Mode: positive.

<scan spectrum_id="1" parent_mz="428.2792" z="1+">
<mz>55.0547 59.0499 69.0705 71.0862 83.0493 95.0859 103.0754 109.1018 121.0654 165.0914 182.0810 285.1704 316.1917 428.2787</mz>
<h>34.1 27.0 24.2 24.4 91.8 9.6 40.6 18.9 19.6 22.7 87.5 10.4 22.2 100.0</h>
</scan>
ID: Tentative composition C26H38NO4+. Observed at 5.2 min.
Assigned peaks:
  55.0547 C4H7+
  59.0499 C3H7O+
  69.0705 C5H9+
  71.0862 C5H11+
  83.0493 C5H7O+
  95.0859 C7H11+
  103.0754 C5H11O2+
  109.1018 C8H13+
  121.0654 C8H9O+
  165.0914 C10H13O2+
  182.0810 C9H12NO3+
  316.1917 C19H26NO3+ (loss of C7H12O)
  428.2787 precursor

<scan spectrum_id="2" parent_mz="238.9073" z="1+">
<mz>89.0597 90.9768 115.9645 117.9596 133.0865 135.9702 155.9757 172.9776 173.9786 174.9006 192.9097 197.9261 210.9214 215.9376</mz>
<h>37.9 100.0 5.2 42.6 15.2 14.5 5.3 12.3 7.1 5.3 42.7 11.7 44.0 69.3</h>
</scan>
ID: Reads as inorganic or metal-containing ion. Observed at 8.3 min.

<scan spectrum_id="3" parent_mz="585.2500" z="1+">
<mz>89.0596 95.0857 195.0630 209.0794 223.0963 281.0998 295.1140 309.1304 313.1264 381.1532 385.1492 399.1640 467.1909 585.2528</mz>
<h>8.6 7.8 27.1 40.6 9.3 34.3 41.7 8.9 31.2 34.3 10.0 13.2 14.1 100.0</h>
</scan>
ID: Likely formula C26H42O13 ([M+Na]+, ion C26H42NaO13+). A better scan would help confirm this. Observed at 3.9 min.
Assigned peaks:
  89.0596 C4H9O2+
  95.0857 C7H11+
  195.0630 C8H12NaO4+
  209.0794 C9H14NaO4+
  223.0963 C12H15O4+
  281.0998 C12H18NaO6+
  295.1140 C13H20NaO6+
  309.1304 C14H22NaO6+
  313.1264 C13H22NaO7+
  585.2528 precursor

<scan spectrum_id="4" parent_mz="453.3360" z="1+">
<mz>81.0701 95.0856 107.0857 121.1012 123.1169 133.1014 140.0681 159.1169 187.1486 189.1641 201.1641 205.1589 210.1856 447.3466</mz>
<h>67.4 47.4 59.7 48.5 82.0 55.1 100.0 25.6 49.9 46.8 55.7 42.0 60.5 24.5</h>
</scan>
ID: Tentative composition C30H45O3+. This ion alone may not settle the call. Observed at 3.7 min.
Assigned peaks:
  81.0701 C6H9+
  95.0856 C7H11+
  107.0857 C8H11+
  121.1012 C9H13+
  123.1169 C9H15+
  133.1014 C10H13+
  159.1169 C12H15+
  187.1486 C14H19+
  189.1641 C14H21+
  201.1641 C15H21+
  205.1589 C14H21O+

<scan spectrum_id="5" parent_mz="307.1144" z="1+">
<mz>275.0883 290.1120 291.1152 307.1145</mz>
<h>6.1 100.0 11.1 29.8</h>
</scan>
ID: Tentative formulas, best first: C20H19OS+ (85% of fragment height); C12H23N2O3S2+ (85% of fragment height); C14H20NaO6+ (85% of fragment height). Observed at 4.5 min.

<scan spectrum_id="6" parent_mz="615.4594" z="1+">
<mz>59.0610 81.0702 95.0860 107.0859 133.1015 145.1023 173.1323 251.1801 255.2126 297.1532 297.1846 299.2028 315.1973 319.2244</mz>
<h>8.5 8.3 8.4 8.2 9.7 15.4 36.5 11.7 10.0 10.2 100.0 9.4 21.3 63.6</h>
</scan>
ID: Tentative composition C38H63O6+. Observed at 4.8 min.
Assigned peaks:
  81.0702 C6H9+
  95.0860 C7H11+
  107.0859 C8H11+
  133.1015 C10H13+
  145.1023 C11H13+
  173.1323 C13H17+
  251.1801 C19H23+
  297.1846 C20H25O2+
  315.1973 C20H27O3+

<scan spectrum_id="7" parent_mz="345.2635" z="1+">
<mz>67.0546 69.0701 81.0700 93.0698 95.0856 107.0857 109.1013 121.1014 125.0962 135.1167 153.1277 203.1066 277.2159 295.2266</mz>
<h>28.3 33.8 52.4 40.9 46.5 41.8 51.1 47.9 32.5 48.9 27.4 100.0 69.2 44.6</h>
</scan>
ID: Likely formula C19H36O5 ([M+H]+, ion C19H37O5+). A better scan would help confirm this. Observed at 3.7 min.
Assigned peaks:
  67.0546 C5H7+
  69.0701 C5H9+
  81.0700 C6H9+
  93.0698 C7H9+
  95.0856 C7H11+
  107.0857 C8H11+
  109.1013 C8H13+
  121.1014 C9H13+
  125.0962 C8H13O+
  135.1167 C10H15+
  153.1277 C10H17O+ (loss of C9H20O4)
  277.2159 C18H29O2+ (loss of CH8O3)
  295.2266 C18H31O3+ (loss of CH6O2)

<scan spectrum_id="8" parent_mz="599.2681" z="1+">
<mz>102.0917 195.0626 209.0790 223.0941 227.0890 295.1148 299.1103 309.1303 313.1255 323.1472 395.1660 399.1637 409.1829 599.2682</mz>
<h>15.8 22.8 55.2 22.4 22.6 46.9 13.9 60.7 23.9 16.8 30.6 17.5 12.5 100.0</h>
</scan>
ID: Likely formula C27H44O13 ([M+Na]+, ion C27H44NaO13+). Observed at 4.0 min.
Assigned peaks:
  195.0626 C8H12NaO4+
  209.0790 C9H14NaO4+
  223.0941 C10H16NaO4+
  227.0890 C9H16NaO5+
  295.1148 C13H20NaO6+
  299.1103 C12H20NaO7+
  309.1303 C14H22NaO6+
  313.1255 C13H22NaO7+
  323.1472 C15H24NaO6+
  395.1660 C18H28NaO8+
  409.1829 C19H30NaO8+ (loss of C8H14O5)
  599.2682 precursor

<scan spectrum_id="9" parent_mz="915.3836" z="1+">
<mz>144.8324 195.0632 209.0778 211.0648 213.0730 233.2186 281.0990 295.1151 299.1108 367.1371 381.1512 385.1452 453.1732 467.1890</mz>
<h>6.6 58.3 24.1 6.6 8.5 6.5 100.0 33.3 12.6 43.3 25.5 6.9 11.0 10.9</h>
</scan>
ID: Tentative composition C41H64NaO21+. Observed at 4.4 min.
Assigned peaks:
  195.0632 C8H12NaO4+
  209.0778 C9H14NaO4+
  213.0730 C8H14NaO5+
  281.0990 C12H18NaO6+
  295.1151 C13H20NaO6+
  299.1108 C12H20NaO7+
  381.1512 C17H26NaO8+

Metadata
Source given for the study: environmental samples
MS platform: Q Exactive
Preparation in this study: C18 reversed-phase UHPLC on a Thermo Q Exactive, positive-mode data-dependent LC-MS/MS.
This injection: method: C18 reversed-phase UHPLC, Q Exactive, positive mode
Study: EMP 500 Metabolomics
MassIVE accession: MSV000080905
